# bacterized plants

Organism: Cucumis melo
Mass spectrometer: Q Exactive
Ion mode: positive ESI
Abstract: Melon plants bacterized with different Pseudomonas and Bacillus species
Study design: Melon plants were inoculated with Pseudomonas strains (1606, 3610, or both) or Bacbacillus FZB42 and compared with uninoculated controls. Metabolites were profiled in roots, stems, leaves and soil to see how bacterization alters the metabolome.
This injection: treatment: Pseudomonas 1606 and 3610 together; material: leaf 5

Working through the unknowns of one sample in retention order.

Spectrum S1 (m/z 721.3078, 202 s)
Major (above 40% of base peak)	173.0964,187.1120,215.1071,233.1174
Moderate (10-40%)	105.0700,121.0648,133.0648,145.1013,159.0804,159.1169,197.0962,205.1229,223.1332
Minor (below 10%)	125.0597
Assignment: Formula candidates: C36H49O15+ (100% of fragment height). Top candidate: [M+H]+ of C36H48O15. Assuming C36H49O15+: peaks explained: 233.1174 C14H17O3+, 223.1332 C13H19O3+, 215.1071 C14H15O2+, 205.1229 C13H17O2+, 197.0962 C14H13O+, 187.1120 C13H15O+, 173.0964 C12H13O+, 159.1169 C12H15+, 159.0804 C11H11O+, 145.1013 C11H13+, 133.0648 C9H9O+, 125.0597 C7H9O2+, 121.0648 C8H9O+, 105.0700 C8H9+. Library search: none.

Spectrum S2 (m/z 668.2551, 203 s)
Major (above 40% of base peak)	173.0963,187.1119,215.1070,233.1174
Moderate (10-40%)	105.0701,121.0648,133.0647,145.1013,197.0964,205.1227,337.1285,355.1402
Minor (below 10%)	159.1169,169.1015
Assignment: Likely formula C31H38O15 ([M+NH4]+, ion C31H42NO15+). Estimated probability 0.72.
Assigned peaks: m/z 355.1402 C17H23O8+; m/z 337.1285 C17H21O7+; m/z 233.1174 C14H17O3+; m/z 215.1070 C14H15O2+; m/z 205.1227 C13H17O2+; m/z 197.0964 C14H13O+; m/z 187.1119 C13H15O+; m/z 173.0963 C12H13O+; m/z 169.1015 C13H13+; m/z 159.1169 C12H15+; m/z 145.1013 C11H13+; m/z 133.0647 C9H9O+; m/z 121.0648 C8H9O+; m/z 105.0701 C8H9+

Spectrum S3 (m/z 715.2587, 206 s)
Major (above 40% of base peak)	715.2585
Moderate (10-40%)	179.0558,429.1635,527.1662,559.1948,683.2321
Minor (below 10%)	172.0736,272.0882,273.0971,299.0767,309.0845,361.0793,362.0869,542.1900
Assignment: Ion formula probably C35H40N4NaO11+. Estimated probability 0.50.
Assigned peaks: m/z 715.2585 precursor; m/z 683.2321 C34H36N4NaO10+ (CH4O lost); m/z 542.1900 C28H29N3NaO7+; m/z 362.0869 C17H16NO8+; m/z 309.0845 C15H14N2NaO4+; m/z 273.0971 C12H17O7+; m/z 272.0882 C10H14N3O6+; m/z 172.0736 C9H11NNaO+

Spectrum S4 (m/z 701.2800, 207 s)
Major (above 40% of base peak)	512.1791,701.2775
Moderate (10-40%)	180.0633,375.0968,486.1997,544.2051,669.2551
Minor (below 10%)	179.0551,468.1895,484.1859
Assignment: Tentatively Hv-NCC-1, COC(=O)C1C(=O)c2c([nH]c(Cc3[nH]c(C=O)c(C)c3CCO)c2C)C1c1[nH]c(CC2NC(=O)C(C(O)CO)=C2C)c(C)c1CCC(=O)O (C35H42N4O10, [M+Na]+). Estimated probability 0.52.
Assigned peaks: m/z 701.2775 precursor; m/z 669.2551 C34H38N4NaO9+ (CH4O lost); m/z 544.2051 C28H31N3NaO7+; m/z 512.1791 C27H27N3NaO6+; m/z 486.1997 C26H29N3NaO5+; m/z 468.1895 C26H27N3NaO4+; m/z 180.0633 C7H11NNaO3+; m/z 179.0551 C6H11O6+
Chance of each structure for C35H42N4O10 [M+Na]+: Hv-NCC-1, COC(=O)C1C(=O)c2c([nH]c(Cc3[nH]c(C=O)c(C)c3CCO)c2C)C1c1[nH]c(CC2NC(=O)C(C(O)CO)=C2C)c(C)c1CCC(=O)O: 0.52; not listed: 0.48

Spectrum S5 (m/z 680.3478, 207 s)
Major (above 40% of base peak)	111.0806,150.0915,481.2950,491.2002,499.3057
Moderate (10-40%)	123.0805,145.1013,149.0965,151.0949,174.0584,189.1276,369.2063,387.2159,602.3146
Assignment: Fragments with one fitting formula: 150.0915 C9H12NO+, 149.0965 C10H13O+, 145.1013 C11H13+, 123.0805 C8H11O+, 111.0806 C7H11O+. Formula: undetermined. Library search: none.

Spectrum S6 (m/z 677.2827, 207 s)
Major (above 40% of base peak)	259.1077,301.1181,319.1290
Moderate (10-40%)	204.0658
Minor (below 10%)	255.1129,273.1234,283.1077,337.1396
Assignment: Ion formula probably C35H41N4O10+. This scan alone may not settle the call. Estimated probability 0.84.
Assigned peaks: m/z 337.1396 C16H21N2O6+; m/z 319.1290 C16H19N2O5+; m/z 301.1181 C16H17N2O4+; m/z 283.1077 C16H15N2O3+; m/z 273.1234 C15H17N2O3+; m/z 259.1077 C14H15N2O3+; m/z 255.1129 C15H15N2O2+; m/z 204.0658 C11H10NO3+

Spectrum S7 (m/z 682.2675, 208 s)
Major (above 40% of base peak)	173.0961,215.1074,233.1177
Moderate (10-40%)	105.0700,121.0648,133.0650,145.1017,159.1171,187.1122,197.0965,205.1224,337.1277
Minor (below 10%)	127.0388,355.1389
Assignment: Fragments with one fitting formula: 159.1171 C12H15+, 145.1017 C11H13+, 127.0388 C6H7O3+, 121.0648 C8H9O+, 105.0700 C8H9+. Formula candidates: C27H44N3O17+ (95% of fragment height). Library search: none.

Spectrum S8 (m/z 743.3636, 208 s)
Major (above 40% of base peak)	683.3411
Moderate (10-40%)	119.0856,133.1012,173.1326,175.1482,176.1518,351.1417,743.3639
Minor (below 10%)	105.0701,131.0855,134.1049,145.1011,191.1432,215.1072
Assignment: Tentatively Cucurbitacin B 2-O-beta-D-glucoside, CC(=O)OC(C)(C)C=CC(=O)C(C)(O)C1C(O)CC2(C)C3CC=C4C(CC(OC5OC(CO)C(O)C(O)C5O)C(=O)C4(C)C)C3(C)C(=O)CC12C or a related isomer (C38H56O13, [M+Na]+). This scan alone may not settle the call. Estimated probability 0.58.
Assigned peaks: m/z 743.3639 precursor; m/z 683.3411 C36H52NaO11+ (C2H4O2 lost); m/z 351.1417 C16H24NaO7+; m/z 215.1072 C14H15O2+; m/z 191.1432 C13H19O+; m/z 175.1482 C13H19+; m/z 173.1326 C13H17+; m/z 145.1011 C11H13+; m/z 133.1012 C10H13+; m/z 131.0855 C10H11+; m/z 119.0856 C9H11+; m/z 105.0701 C8H9+

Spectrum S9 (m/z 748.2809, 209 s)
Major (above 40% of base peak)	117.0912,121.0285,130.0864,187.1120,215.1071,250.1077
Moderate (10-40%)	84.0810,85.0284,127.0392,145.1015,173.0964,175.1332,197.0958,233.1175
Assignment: Formula candidates: C36H46NO16+ (100% of fragment height). Assuming C36H46NO16+: assigned ions: 250.1077 C13H16NO4+, 233.1175 C14H17O3+, 215.1071 C14H15O2+, 197.0958 C14H13O+, 187.1120 C13H15O+, 175.1332 C9H19O3+, 173.0964 C12H13O+, 145.1015 C11H13+, 127.0392 C6H7O3+, 121.0285 C7H5O2+, 117.0912 C6H13O2+, 85.0284 C4H5O2+. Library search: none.

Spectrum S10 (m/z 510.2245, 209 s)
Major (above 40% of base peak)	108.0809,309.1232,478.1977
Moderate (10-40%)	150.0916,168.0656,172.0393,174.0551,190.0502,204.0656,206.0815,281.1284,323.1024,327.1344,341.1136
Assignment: Ion formula probably C27H32N3O7+. Estimated probability 0.85.
Assigned peaks: m/z 478.1977 C26H28N3O6+ (CH4O lost); m/z 341.1136 C18H17N2O5+; m/z 327.1344 C18H19N2O4+; m/z 323.1024 C18H15N2O4+; m/z 309.1232 C18H17N2O3+; m/z 281.1284 C17H17N2O2+; m/z 206.0815 C11H12NO3+; m/z 204.0656 C11H10NO3+; m/z 190.0502 C10H8NO3+; m/z 174.0551 C10H8NO2+; m/z 172.0393 C10H6NO2+; m/z 168.0656 C8H10NO3+; m/z 150.0916 C9H12NO+; m/z 108.0809 C7H10N+

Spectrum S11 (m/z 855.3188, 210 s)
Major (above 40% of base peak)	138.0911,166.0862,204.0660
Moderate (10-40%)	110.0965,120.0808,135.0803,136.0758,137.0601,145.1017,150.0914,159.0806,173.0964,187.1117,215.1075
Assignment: Fragments with one fitting formula: 150.0914 C9H12NO+, 145.1017 C11H13+, 138.0911 C8H12NO+, 137.0601 C8H9O2+, 136.0758 C8H10NO+, 135.0803 C9H11O+, 120.0808 C8H10N+, 110.0965 C7H12N+. Formula: undetermined. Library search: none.

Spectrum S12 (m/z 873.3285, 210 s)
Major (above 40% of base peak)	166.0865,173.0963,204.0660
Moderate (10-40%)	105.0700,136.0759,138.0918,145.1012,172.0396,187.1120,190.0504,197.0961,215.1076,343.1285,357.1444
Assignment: Fragments with one fitting formula: 166.0865 C9H12NO2+, 145.1012 C11H13+, 138.0918 C8H12NO+, 136.0759 C8H10NO+, 105.0700 C8H9+. Possible markers: 136.0759 (tyrosine immonium). Formula: undetermined. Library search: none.

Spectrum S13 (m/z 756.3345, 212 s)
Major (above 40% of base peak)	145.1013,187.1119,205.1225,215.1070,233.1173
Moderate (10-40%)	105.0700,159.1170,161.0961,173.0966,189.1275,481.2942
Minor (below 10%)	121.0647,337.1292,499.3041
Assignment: Fragments with one fitting formula: 159.1170 C12H15+, 145.1013 C11H13+, 121.0647 C8H9O+, 105.0700 C8H9+. Formula: undetermined. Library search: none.

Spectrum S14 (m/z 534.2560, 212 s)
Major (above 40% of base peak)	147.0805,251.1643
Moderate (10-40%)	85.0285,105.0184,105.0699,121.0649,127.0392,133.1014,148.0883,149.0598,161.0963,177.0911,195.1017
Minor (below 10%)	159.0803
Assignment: Formula candidates: C24H40NO12+ (100% of fragment height). Top candidate: [M+NH4]+ of C24H36O12. Assuming C24H40NO12+: peaks explained: 251.1643 C15H23O3+, 195.1017 C11H15O3+, 177.0911 C11H13O2+, 161.0963 C11H13O+, 159.0803 C11H11O+, 149.0598 C9H9O2+, 147.0805 C10H11O+, 133.1014 C10H13+, 127.0392 C6H7O3+, 121.0649 C8H9O+, 105.0699 C8H9+, 105.0184 C3H5O4+, 85.0285 C4H5O2+. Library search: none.

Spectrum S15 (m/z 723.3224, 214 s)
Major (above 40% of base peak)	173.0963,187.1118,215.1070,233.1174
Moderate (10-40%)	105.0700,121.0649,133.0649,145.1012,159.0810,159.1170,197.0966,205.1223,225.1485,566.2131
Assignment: Fragments with one fitting formula: 159.1170 C12H15+, 145.1012 C11H13+, 121.0649 C8H9O+, 105.0700 C8H9+. Formula: undetermined. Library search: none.

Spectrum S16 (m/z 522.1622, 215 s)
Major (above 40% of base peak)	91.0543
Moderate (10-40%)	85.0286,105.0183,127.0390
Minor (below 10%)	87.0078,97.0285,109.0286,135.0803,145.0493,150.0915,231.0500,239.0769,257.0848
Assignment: Formula candidates: C24H28NO12+ (90% of fragment height). Top candidate: [M+NH4]+ of C24H24O12. Assuming C24H28NO12+: fragments: 239.0769 C8H15O8+, 231.0500 C9H11O7+, 150.0915 C9H12NO+, 145.0493 C6H9O4+, 135.0803 C9H11O+, 127.0390 C6H7O3+, 109.0286 C6H5O2+, 105.0183 C3H5O4+, 97.0285 C5H5O2+, 91.0543 C7H7+, 87.0078 C3H3O3+, 85.0286 C4H5O2+. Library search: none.

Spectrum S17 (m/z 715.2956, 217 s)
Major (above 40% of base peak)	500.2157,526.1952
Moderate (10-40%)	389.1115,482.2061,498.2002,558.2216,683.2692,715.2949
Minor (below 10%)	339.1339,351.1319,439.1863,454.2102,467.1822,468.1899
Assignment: Likely formula C36H44N4O10 ([M+Na]+, ion C36H44N4NaO10+). Estimated probability 0.83.
Assigned peaks: m/z 715.2949 precursor; m/z 683.2692 C35H40N4NaO9+ (CH4O lost); m/z 558.2216 C29H33N3NaO7+; m/z 526.1952 C28H29N3NaO6+; m/z 500.2157 C27H31N3NaO5+; m/z 498.2002 C27H29N3NaO5+; m/z 468.1899 C26H27N3NaO4+; m/z 454.2102 C26H29N3NaO3+; m/z 439.1863 C24H27N2O6+; m/z 389.1115 C20H18N2NaO5+; m/z 351.1319 C18H20N2NaO4+; m/z 339.1339 C19H19N2O4+

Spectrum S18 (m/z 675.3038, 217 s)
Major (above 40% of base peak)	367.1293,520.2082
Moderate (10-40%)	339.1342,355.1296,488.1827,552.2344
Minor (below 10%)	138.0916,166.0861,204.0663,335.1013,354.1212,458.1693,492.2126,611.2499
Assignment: Likely formula C36H42N4O9 ([M+H]+, ion C36H43N4O9+). Estimated probability 0.84.
Assigned peaks: m/z 611.2499 C34H35N4O7+ (C2H8O2 lost); m/z 552.2344 C29H34N3O8+; m/z 520.2082 C28H30N3O7+; m/z 492.2126 C27H30N3O6+; m/z 488.1827 C27H26N3O6+; m/z 367.1293 C20H19N2O5+; m/z 355.1296 C19H19N2O5+; m/z 339.1342 C19H19N2O4+; m/z 204.0663 C11H10NO3+; m/z 166.0861 C9H12NO2+; m/z 138.0916 C8H12NO+

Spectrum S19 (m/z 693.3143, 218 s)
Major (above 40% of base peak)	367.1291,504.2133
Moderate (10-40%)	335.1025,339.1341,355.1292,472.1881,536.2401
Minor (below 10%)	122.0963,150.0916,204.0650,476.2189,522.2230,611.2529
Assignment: Ion formula probably C36H45N4O10+. Estimated probability 0.61.
Assigned peaks: m/z 536.2401 C29H34N3O7+; m/z 522.2230 C28H32N3O7+; m/z 504.2133 C28H30N3O6+; m/z 476.2189 C27H30N3O5+; m/z 472.1881 C27H26N3O5+; m/z 367.1291 C20H19N2O5+; m/z 355.1292 C19H19N2O5+; m/z 339.1341 C19H19N2O4+; m/z 335.1025 C19H15N2O4+; m/z 204.0650 C11H10NO3+; m/z 150.0916 C9H12NO+; m/z 122.0963 C8H12N+
Chance of each structure for C36H44N4O10 [M+H]+: COC(=O)CCc1c(C2c3[nH]c(Cc4[nH]c(C=O)c(C)c4CCO)c(C)c3C(=O)C2C(=O)OC)[nH]c(CC2NC(=O)C(C(O)CO)=C2C)c1C (in silico): 0.07; COC(=O)C1C(=O)c2c([nH]c(Cc3[nH]c(C=O)c(C)c3CCCO)c2C)C1c1[nH]c(CC2NC(=O)C(C(O)CO)=C2C)c(C)c1CCC(=O)O (in silico): 0.03; not listed: 0.90

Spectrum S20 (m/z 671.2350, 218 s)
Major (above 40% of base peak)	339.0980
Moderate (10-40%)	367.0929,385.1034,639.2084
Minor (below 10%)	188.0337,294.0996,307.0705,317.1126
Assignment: Ion formula probably C35H35N4O10+. Estimated probability 0.70.
Assigned peaks: m/z 639.2084 C34H31N4O9+ (CH4O lost); m/z 385.1034 C19H17N2O7+; m/z 367.0929 C19H15N2O6+; m/z 339.0980 C18H15N2O5+; m/z 317.1126 C16H17N2O5+; m/z 307.0705 C17H11N2O4+; m/z 188.0337 C10H6NO3+

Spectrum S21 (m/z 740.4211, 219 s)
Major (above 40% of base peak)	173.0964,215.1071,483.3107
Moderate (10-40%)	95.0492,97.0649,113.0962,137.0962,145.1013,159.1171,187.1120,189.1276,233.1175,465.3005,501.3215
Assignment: [M+NH4]+ of C38H58O13; probably Arvenin II, CC(=O)OC(C)(C)CCC(=O)C(C)(O)C1C(O)CC2(C)C3CC=C4C(CC(OC5OC(CO)C(O)C(O)C5O)C(=O)C4(C)C)C3(C)C(=O)CC12C or a near isomer. Estimated probability 0.86.
Assigned peaks: m/z 501.3215 C30H45O6+; m/z 483.3107 C30H43O5+; m/z 233.1175 C14H17O3+; m/z 215.1071 C14H15O2+; m/z 189.1276 C13H17O+; m/z 187.1120 C13H15O+; m/z 173.0964 C12H13O+; m/z 159.1171 C12H15+; m/z 145.1013 C11H13+; m/z 137.0962 C9H13O+; m/z 113.0962 C7H13O+; m/z 97.0649 C6H9O+; m/z 95.0492 C6H7O+

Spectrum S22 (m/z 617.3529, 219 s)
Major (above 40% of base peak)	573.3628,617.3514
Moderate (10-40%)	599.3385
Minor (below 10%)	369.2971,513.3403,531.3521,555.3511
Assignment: Likely formula C29H54O12 ([M+Na]+, ion C29H54NaO12+). Estimated probability 0.76.
Assigned peaks: m/z 617.3514 precursor; m/z 599.3385 C29H52NaO11+ (H2O lost); m/z 573.3628 C28H54NaO10+ (CO2 lost); m/z 555.3511 C28H52NaO9+ (CH2O3 lost); m/z 513.3403 C26H50NaO8+; m/z 369.2971 C20H42NaO4+

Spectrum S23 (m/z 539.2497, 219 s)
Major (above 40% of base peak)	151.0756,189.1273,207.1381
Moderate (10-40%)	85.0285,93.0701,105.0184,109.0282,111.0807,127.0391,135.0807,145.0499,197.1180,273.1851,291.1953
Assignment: Formula candidates: C27H39O11+ (100% of fragment height). Top candidate: [M+H]+ of C27H38O11. Assuming C27H39O11+: main product ions: 291.1953 C18H27O3+, 273.1851 C18H25O2+, 207.1381 C13H19O2+, 197.1180 C11H17O3+, 189.1273 C13H17O+, 151.0756 C9H11O2+, 145.0499 C6H9O4+, 135.0807 C9H11O+, 127.0391 C6H7O3+, 111.0807 C7H11O+, 109.0282 C6H5O2+, 105.0184 C3H5O4+, 93.0701 C7H9+, 85.0285 C4H5O2+. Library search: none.

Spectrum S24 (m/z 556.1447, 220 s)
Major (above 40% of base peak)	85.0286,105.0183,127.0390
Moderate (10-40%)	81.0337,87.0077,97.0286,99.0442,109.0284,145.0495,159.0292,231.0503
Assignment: Formula candidates: C27H26NO12+ (93% of fragment height). Top candidate: [M+NH4]+ of C27H22O12. Assuming C27H26NO12+: fragments: 231.0503 C9H11O7+, 159.0292 C6H7O5+, 145.0495 C6H9O4+, 127.0390 C6H7O3+, 109.0284 C6H5O2+, 105.0183 C3H5O4+, 99.0442 C5H7O2+, 97.0286 C5H5O2+, 87.0077 C3H3O3+, 85.0286 C4H5O2+, 81.0337 C5H5O+. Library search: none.

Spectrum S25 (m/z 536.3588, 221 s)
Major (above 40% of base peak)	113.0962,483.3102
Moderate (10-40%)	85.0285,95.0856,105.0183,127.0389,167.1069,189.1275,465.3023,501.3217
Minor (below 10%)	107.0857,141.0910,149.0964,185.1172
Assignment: Tentatively Cucurbitacin R, CC(C)(O)CCC(=O)C(C)(O)C1C(O)CC2(C)C3CC=C4C(CC(O)C(=O)C4(C)C)C3(C)C(=O)CC12C (C30H46O7, [M+NH4]+). Estimated probability 0.54.
Assigned peaks: m/z 501.3217 C30H45O6+ (H2O + NH3 lost); m/z 483.3102 C30H43O5+ (2 H2O + NH3 lost); m/z 189.1275 C13H17O+; m/z 185.1172 C10H17O3+; m/z 167.1069 C10H15O2+; m/z 149.0964 C10H13O+; m/z 141.0910 C8H13O2+; m/z 127.0389 C6H7O3+; m/z 113.0962 C7H13O+; m/z 107.0857 C8H11+; m/z 105.0183 C3H5O4+; m/z 95.0856 C7H11+; m/z 85.0285 C4H5O2+
Chance of each structure for C30H46O7 [M+NH4]+: Cucurbitacin R, CC(C)(O)CCC(=O)C(C)(O)C1C(O)CC2(C)C3CC=C4C(CC(O)C(=O)C4(C)C)C3(C)C(=O)CC12C: 0.54; not listed: 0.46

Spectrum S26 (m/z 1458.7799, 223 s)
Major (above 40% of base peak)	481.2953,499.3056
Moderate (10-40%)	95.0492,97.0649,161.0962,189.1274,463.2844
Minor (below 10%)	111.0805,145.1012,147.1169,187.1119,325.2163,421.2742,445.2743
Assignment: Tentatively Cucurbitacin B 2-O-beta-D-glucoside, CC(=O)OC(C)(C)C=CC(=O)C(C)(O)C1C(O)CC2(C)C3CC=C4C(CC(OC5OC(CO)C(O)C(O)C5O)C(=O)C4(C)C)C3(C)C(=O)CC12C or a related isomer (C38H56O13, [2M+NH4]+). Likely class: Steroids and steroid derivatives. This ion alone may not settle the call. Estimated probability 0.69.
Assigned peaks: m/z 499.3056 C30H43O6+; m/z 481.2953 C30H41O5+; m/z 463.2844 C30H39O4+; m/z 445.2743 C30H37O3+; m/z 421.2742 C28H37O3+; m/z 325.2163 C22H29O2+; m/z 189.1274 C13H17O+; m/z 187.1119 C13H15O+; m/z 161.0962 C11H13O+; m/z 147.1169 C11H15+; m/z 145.1012 C11H13+; m/z 111.0805 C7H11O+; m/z 97.0649 C6H9O+; m/z 95.0492 C6H7O+

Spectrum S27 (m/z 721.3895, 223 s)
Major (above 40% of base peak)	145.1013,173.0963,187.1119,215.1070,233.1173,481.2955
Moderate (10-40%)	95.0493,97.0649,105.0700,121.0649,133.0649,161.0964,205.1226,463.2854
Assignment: Fragments with one fitting formula: 145.1013 C11H13+, 121.0649 C8H9O+, 105.0700 C8H9+, 97.0649 C6H9O+, 95.0493 C6H7O+. Formula candidates: C49H53O5+ (100% of fragment height). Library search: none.

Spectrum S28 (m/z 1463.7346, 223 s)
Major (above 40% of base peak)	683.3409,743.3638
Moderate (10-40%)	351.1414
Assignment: Ion formula probably C76H112NaO26+. Much of the strong signal is not assigned to this ion.

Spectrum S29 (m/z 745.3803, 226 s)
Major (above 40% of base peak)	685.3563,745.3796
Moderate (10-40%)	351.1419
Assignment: Ion formula probably C38H58NaO13+. Estimated probability 0.81.
Assigned peaks: m/z 745.3796 precursor; m/z 685.3563 C36H54NaO11+ (C2H4O2 lost); m/z 351.1419 C16H24NaO7+
Chance of each structure for C38H58O13 [M+Na]+: Arvenin II, CC(=O)OC(C)(C)CCC(=O)C(C)(O)C1C(O)CC2(C)C3CC=C4C(CC(OC5OC(CO)C(O)C(O)C5O)C(=O)C4(C)C)C3(C)C(=O)CC12C: 0.12; not listed: 0.88
